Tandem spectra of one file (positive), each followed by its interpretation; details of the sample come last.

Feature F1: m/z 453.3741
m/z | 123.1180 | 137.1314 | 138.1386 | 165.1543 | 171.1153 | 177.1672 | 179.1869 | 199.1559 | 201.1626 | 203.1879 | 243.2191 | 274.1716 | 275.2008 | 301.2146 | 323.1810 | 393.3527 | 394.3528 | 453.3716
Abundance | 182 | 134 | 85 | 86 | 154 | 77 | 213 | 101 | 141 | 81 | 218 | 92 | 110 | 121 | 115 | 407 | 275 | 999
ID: Tentative composition C31H49O2+. It comes off at 527 s.

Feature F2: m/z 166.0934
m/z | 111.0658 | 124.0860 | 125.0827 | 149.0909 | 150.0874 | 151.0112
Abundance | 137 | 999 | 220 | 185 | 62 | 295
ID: Low-mass fragments fit 149.0909 C5H13N2O3+. Formula: undetermined. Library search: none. It comes off at 510 s.

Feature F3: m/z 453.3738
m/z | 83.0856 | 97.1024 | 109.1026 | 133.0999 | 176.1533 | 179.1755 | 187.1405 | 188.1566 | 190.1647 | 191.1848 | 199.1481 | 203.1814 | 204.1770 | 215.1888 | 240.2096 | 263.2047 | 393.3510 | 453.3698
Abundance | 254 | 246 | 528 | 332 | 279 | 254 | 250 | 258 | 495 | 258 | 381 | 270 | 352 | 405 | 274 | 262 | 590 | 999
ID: Tentative composition C31H49O2+. Some main peaks are unassigned, so the spectrum may be mixed. It comes off at 526 s.

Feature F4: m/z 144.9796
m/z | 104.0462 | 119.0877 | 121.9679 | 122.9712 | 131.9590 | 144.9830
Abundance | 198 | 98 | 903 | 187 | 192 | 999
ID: Reads as inorganic or metal-containing ion. It comes off at 545 s.

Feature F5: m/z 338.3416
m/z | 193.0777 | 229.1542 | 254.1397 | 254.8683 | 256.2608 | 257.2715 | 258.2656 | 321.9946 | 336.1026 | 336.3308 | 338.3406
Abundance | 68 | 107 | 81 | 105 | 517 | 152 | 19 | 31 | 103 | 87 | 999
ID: Tentative composition C22H44NO+. It comes off at 489 s.

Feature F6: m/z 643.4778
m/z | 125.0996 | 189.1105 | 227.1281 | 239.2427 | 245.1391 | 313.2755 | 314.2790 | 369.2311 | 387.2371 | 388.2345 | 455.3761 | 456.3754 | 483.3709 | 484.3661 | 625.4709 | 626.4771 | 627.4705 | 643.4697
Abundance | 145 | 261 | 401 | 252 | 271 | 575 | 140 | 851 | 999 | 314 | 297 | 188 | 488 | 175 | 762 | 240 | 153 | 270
label | - | C9H17O4+ | C12H19O4+ | - | C12H21O5+ | C19H37O3+ | - | - | C20H35O7+ | - | C27H51O5+ | - | C28H51O6+ | - | C36H65O8+ | - | - | C36H67O9+ (precursor)
ID: Tentative composition C36H67O9+. It comes off at 490 s.

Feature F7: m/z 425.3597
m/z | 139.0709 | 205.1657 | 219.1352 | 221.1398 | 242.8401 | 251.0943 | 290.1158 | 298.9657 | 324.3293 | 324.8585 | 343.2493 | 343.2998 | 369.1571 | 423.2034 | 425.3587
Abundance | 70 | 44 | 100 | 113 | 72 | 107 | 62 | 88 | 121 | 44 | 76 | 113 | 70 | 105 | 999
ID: Tentative composition C24H50NaO4+. This ion alone may not settle the call. It comes off at 506 s.

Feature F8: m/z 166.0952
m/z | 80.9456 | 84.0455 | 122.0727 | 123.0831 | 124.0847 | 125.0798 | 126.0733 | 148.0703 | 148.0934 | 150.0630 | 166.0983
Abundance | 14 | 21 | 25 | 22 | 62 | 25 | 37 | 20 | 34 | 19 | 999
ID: Losses from the precursor: C2H2O to 124.0847. Low-mass fragments fit 84.0455 C4H6NO+. Formula: undetermined. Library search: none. It comes off at 523 s.

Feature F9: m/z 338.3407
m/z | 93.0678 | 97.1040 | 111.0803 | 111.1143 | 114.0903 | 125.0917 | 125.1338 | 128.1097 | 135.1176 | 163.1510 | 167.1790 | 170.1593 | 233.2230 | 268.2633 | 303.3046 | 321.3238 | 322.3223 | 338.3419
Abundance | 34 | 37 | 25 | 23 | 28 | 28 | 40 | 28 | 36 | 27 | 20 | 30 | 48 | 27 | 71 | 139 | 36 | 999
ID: Ion formula C22H44NO+; adduct and structure open. It comes off at 499 s.

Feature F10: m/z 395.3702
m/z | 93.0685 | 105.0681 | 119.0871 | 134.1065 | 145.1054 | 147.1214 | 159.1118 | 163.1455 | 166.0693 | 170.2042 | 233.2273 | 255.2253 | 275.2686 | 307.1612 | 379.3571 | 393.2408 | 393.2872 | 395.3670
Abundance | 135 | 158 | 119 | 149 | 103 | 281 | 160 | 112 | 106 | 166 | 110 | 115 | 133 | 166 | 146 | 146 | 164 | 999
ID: Tentative composition C29H47+. This scan alone may not settle the call. Some main peaks are unassigned, so the spectrum may be mixed. It comes off at 498 s.

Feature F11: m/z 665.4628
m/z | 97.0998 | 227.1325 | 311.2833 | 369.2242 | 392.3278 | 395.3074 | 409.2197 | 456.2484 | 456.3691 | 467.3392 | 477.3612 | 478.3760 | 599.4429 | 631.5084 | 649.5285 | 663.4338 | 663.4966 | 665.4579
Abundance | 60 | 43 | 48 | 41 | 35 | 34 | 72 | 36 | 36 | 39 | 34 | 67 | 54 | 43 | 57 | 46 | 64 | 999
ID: Ion formula C36H66NaO9+; adduct and structure open. This ion alone may not settle the call. It comes off at 491 s.

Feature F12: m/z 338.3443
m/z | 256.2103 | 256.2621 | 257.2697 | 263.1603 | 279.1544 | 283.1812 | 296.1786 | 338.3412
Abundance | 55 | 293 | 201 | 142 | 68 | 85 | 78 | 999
label | - | C16H34NO+ | - | - | - | - | - | C22H44NO+ (precursor)
ID: Tentatively N-cyclohexylhexadecanamide, CCCCCCCCCCCCCCCC(=O)NC1CCCCC1 or a related isomer (C22H43NO, [M+H]+). This scan alone may not settle the call. It comes off at 490 s.
Chance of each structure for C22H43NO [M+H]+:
- N-cyclohexylhexadecanamide, CCCCCCCCCCCCCCCC(=O)NC1CCCCC1, p=0.63
- none of these, p=0.37

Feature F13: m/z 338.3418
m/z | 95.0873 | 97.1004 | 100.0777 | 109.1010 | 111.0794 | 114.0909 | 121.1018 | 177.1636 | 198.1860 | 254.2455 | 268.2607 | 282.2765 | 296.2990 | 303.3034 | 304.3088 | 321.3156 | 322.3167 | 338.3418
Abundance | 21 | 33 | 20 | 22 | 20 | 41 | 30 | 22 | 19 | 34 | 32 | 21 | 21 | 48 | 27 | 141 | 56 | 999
label | - | C7H13+ | - | C8H13+ | C7H11O+ | C6H12NO+ | C9H13+ | C13H21+ | C12H24NO+ | - | - | - | - | C22H39+ | - | C22H41O+ | - | C22H44NO+ (precursor)
ID: A weak lead: FA 22:1 amide, C22H43NO, [M+H]+. It comes off at 498 s.

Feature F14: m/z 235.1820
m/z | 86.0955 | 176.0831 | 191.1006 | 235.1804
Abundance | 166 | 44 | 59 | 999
label | C5H12N+ | - | - | C14H23N2O+ (precursor)
ID: Likely formula C14H22N2O ([M+H]+, ion C14H23N2O+). This scan alone may not settle the call. It comes off at 512 s.

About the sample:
Source: Homo sapiens
Mass spectrometer: maXis
Preparation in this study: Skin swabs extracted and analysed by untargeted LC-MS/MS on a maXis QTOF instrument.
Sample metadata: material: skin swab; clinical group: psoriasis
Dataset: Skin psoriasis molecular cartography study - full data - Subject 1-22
